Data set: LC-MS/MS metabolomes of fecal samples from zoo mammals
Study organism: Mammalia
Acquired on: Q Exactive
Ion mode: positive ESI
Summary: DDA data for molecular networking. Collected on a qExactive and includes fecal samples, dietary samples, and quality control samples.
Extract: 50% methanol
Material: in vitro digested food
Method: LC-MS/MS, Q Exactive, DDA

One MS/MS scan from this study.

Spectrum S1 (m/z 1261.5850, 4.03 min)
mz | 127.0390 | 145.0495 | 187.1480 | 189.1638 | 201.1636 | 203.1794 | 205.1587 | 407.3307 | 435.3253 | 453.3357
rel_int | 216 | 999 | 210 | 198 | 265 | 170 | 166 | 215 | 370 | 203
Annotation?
Ion formula probably C60H93O28+. Likely class: Prenol lipids.
Peak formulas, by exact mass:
- 453.3357 = C30H45O3+
- 435.3253 = C30H43O2+
- 407.3307 = C29H43O+
- 205.1587 = C14H21O+
- 203.1794 = C15H23+
- 201.1636 = C15H21+
- 189.1638 = C14H21+
- 187.1480 = C14H19+
- 145.0495 = C6H9O4+
- 127.0390 = C6H7O3+
